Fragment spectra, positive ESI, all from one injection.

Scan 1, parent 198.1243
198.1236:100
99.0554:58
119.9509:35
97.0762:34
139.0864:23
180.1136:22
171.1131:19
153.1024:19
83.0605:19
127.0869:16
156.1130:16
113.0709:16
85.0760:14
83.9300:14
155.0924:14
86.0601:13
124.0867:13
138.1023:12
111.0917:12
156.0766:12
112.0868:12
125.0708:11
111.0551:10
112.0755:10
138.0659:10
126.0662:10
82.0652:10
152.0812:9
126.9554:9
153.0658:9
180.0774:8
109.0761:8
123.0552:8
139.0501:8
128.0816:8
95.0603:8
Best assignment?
Likely formula C9H15N3O2 ([M+H]+, ion C9H16N3O2+). A better scan would help confirm this. (p = 0.75). RT = 0.5 min.
Peak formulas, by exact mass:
82.0652 = C5H8N+ (C4H8N2O2 lost)
83.0605 = C4H7N2+ (C5H9NO2 lost)
85.0760 = C4H9N2+ (C5H7NO2 lost)
86.0601 = C4H8NO+ (C5H8N2O lost)
95.0603 = C5H7N2+ (C4H9NO2 lost)
97.0762 = C5H9N2+ (C4H7NO2 lost)
99.0554 = C4H7N2O+ (C5H9NO lost)
109.0761 = C6H9N2+ (C3H7NO2 lost)
111.0551 = C5H7N2O+ (C4H9NO lost)
111.0917 = C6H11N2+ (C3H5NO2 lost)
112.0755 = C6H10NO+ (C3H6N2O lost)
112.0868 = C5H10N3+ (C4H6O2 lost)
113.0709 = C5H9N2O+ (C4H7NO lost)
123.0552 = C6H7N2O+ (C3H9NO lost)
124.0867 = C6H10N3+ (C3H6O2 lost)
125.0708 = C6H9N2O+ (C3H7NO lost)
126.0662 = C5H8N3O+ (C4H8O lost)
127.0869 = C6H11N2O+ (C3H5NO lost)
128.0816 = C5H10N3O+ (C4H6O lost)
138.0659 = C6H8N3O+ (C3H8O lost)
138.1023 = C7H12N3+ (C2H4O2 lost)
139.0501 = C6H7N2O2+ (C3H9N lost)
139.0864 = C7H11N2O+ (C2H5NO lost)
152.0812 = C7H10N3O+ (C2H6O lost)
153.0658 = C7H9N2O2+ (C2H7N lost)
153.1024 = C8H13N2O+ (CH3NO lost)
156.0766 = C6H10N3O2+ (C3H6 lost)
156.1130 = C7H14N3O+ (C2H2O lost)
171.1131 = C8H15N2O2+ (HCN lost)
180.1136 = C9H14N3O+ (H2O lost)
198.1236 = C9H16N3O2+ (precursor)

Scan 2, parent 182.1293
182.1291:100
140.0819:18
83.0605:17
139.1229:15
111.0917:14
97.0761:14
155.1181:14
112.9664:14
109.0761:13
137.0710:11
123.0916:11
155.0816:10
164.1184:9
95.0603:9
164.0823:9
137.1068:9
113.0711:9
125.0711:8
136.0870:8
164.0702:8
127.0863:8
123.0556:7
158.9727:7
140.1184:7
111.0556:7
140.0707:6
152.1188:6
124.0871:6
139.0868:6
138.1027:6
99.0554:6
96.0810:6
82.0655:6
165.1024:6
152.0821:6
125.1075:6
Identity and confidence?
Best ion formula, uncertain: C9H16N3O+. (p = 0.86). RT = 0.5 min.
Peak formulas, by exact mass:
82.0655 = C5H8N+ (C4H8N2O lost)
83.0605 = C4H7N2+ (C5H9NO lost)
95.0603 = C5H7N2+ (C4H9NO lost)
96.0810 = C6H10N+ (C3H6N2O lost)
97.0761 = C5H9N2+ (C4H7NO lost)
99.0554 = C4H7N2O+ (C5H9N lost)
109.0761 = C6H9N2+ (C3H7NO lost)
111.0556 = C5H7N2O+ (C4H9N lost)
111.0917 = C6H11N2+ (C3H5NO lost)
113.0711 = C5H9N2O+ (C4H7N lost)
123.0556 = C6H7N2O+ (C3H9N lost)
123.0916 = C7H11N2+ (C2H5NO lost)
124.0871 = C6H10N3+ (C3H6O lost)
125.0711 = C6H9N2O+ (C3H7N lost)
125.1075 = C7H13N2+ (C2H3NO lost)
127.0863 = C6H11N2O+ (C3H5N lost)
136.0870 = C7H10N3+ (C2H6O lost)
137.0710 = C7H9N2O+ (C2H7N lost)
137.1068 = C8H13N2+ (CH3NO lost)
138.1027 = C7H12N3+ (C2H4O lost)
139.0868 = C7H11N2O+ (C2H5N lost)
139.1229 = C8H15N2+ (HNCO lost)
140.0819 = C6H10N3O+ (C3H6 lost)
140.1184 = C7H14N3+ (C2H2O lost)
152.0821 = C7H10N3O+ (C2H6 lost)
152.1188 = C8H14N3+ (CH2O lost)
155.1181 = C8H15N2O+ (HCN lost)
164.1184 = C9H14N3+ (H2O lost)
165.1024 = C9H13N2O+ (NH3 lost)
182.1291 = C9H16N3O+ (precursor)

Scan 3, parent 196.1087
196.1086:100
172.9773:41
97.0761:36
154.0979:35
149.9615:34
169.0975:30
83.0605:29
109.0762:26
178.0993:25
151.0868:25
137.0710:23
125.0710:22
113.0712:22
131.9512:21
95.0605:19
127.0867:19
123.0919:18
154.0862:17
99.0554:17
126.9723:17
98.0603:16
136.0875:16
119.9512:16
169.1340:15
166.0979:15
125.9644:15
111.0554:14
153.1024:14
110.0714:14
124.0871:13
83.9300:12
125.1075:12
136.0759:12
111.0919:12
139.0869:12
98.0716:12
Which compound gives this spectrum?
Precursor loses H2O to 178.0993, HCN to 169.0975, C2H2O to 154.0979, CH3NO to 151.0868. Fragments with one fitting formula: 169.0975 C8H13N2O2+, 166.0979 C8H12N3O+, 154.0979 C7H12N3O+, 154.0862 C8H12NO2+, 153.1024 C8H13N2O+, 151.0868 C8H11N2O+, 139.0869 C7H11N2O+, 137.0710 C7H9N2O+, 136.0875 C7H10N3+, 136.0759 C8H10NO+, 127.0867 C6H11N2O+, 125.1075 C7H13N2+, 125.0710 C6H9N2O+, 124.0871 C6H10N3+, 123.0919 C7H11N2+, 113.0712 C5H9N2O+, 111.0919 C6H11N2+, 111.0554 C5H7N2O+, 110.0714 C5H8N3+, 109.0762 C6H9N2+, 99.0554 C4H7N2O+, 98.0716 C4H8N3+, 98.0603 C5H8NO+, 97.0761 C5H9N2+, 95.0605 C5H7N2+, 83.0605 C4H7N2+. Commonly read as 136.0759 (tyrosine immonium), 110.0714 (histidine immonium), though other structures fit. RT = 0.5 min

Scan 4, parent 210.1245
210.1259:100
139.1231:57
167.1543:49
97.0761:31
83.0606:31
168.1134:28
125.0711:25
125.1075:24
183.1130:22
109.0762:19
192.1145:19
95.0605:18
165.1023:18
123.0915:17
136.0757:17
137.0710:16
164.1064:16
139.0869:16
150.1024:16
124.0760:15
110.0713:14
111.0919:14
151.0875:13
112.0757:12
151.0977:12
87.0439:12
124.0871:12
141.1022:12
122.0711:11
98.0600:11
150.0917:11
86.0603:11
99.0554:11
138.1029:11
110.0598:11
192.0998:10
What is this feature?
Precursor loses H2O to 192.1145, HCN to 183.1130, C2H2O to 168.1134, CH3NO to 165.1023. Fragments with one fitting formula: 168.1134 C8H14N3O+, 165.1023 C9H13N2O+, 150.1024 C8H12N3+, 150.0917 C9H12NO+, 141.1022 C7H13N2O+, 139.1231 C8H15N2+, 139.0869 C7H11N2O+, 138.1029 C7H12N3+, 137.0710 C7H9N2O+, 136.0757 C8H10NO+, 125.1075 C7H13N2+, 125.0711 C6H9N2O+, 124.0871 C6H10N3+, 124.0760 C7H10NO+, 123.0915 C7H11N2+, 122.0711 C6H8N3+, 112.0757 C6H10NO+, 111.0919 C6H11N2+, 110.0713 C5H8N3+, 110.0598 C6H8NO+, 109.0762 C6H9N2+, 99.0554 C4H7N2O+, 98.0600 C5H8NO+, 97.0761 C5H9N2+, 95.0605 C5H7N2+, 87.0439 C4H7O2+, 86.0603 C4H8NO+, 83.0606 C4H7N2+. Commonly read as 136.0757 (tyrosine immonium), 110.0713 (histidine immonium), though other structures fit. RT = 0.5 min

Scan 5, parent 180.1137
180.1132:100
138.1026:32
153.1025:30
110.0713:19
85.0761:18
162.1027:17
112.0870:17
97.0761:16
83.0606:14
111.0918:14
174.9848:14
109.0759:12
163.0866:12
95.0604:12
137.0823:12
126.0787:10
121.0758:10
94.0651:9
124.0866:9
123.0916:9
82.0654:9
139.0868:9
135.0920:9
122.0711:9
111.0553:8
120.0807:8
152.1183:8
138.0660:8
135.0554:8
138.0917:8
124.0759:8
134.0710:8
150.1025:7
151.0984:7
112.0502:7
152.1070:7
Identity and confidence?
Best ion formula, uncertain: C9H14N3O+. May be an in-source fragment. (p = 0.71). RT = 0.5 min.
Peak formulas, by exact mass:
82.0654 = C5H8N+ (C4H6N2O lost)
83.0606 = C4H7N2+ (C5H7NO lost)
85.0761 = C4H9N2+ (C5H5NO lost)
94.0651 = C6H8N+ (C3H6N2O lost)
95.0604 = C5H7N2+ (C4H7NO lost)
97.0761 = C5H9N2+ (C4H5NO lost)
109.0759 = C6H9N2+ (C3H5NO lost)
110.0713 = C5H8N3+ (C4H6O lost)
111.0553 = C5H7N2O+ (C4H7N lost)
111.0918 = C6H11N2+ (C3H3NO lost)
112.0502 = C4H6N3O+ (C5H8 lost)
112.0870 = C5H10N3+ (C4H4O lost)
120.0807 = C8H10N+ (CH4N2O lost)
121.0758 = C7H9N2+ (C2H5NO lost)
122.0711 = C6H8N3+ (C3H6O lost)
123.0916 = C7H11N2+ (C2H3NO lost)
124.0759 = C7H10NO+ (C2H4N2 lost)
124.0866 = C6H10N3+ (C3H4O lost)
134.0710 = C7H8N3+ (C2H6O lost)
135.0554 = C7H7N2O+ (C2H7N lost)
135.0920 = C8H11N2+ (CH3NO lost)
138.0660 = C6H8N3O+ (C3H6 lost)
138.0917 = C8H12NO+ (CH2N2 lost)
138.1026 = C7H12N3+ (C2H2O lost)
139.0868 = C7H11N2O+ (C2H3N lost)
150.1025 = C8H12N3+ (CH2O lost)
152.1183 = C8H14N3+ (CO lost)
153.1025 = C8H13N2O+ (HCN lost)
162.1027 = C9H12N3+ (H2O lost)
163.0866 = C9H11N2O+ (NH3 lost)
180.1132 = C9H14N3O+ (precursor)

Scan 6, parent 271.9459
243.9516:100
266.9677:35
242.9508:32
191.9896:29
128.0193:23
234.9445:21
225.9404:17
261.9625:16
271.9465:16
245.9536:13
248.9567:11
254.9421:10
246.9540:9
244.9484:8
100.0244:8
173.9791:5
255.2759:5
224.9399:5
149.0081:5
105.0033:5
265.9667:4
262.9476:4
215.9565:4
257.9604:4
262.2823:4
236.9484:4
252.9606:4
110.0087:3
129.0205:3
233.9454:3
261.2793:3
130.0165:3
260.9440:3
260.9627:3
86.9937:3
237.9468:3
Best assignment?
Likely inorganic or metal-containing ion. (p = 0.65). RT = 0.6 min

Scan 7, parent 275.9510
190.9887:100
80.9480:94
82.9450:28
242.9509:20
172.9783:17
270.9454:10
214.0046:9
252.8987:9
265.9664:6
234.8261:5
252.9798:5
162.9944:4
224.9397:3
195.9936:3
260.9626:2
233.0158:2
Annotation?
Likely inorganic or metal-containing ion. (p = 0.80). RT = 0.6 min

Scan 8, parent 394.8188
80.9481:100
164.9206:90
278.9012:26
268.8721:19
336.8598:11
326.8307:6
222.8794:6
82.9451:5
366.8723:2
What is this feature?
Likely inorganic or metal-containing ion. (p = 0.80). RT = 0.7 min

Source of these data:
Source given for the study: environmental samples
MS platform: Q Exactive
Study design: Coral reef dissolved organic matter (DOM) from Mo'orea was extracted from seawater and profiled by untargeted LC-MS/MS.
Setting: coral reef, Mo'orea
Material: seawater DOM (PPL extract)
Method: Q Exactive LC-MS/MS, PPL extract
Dataset: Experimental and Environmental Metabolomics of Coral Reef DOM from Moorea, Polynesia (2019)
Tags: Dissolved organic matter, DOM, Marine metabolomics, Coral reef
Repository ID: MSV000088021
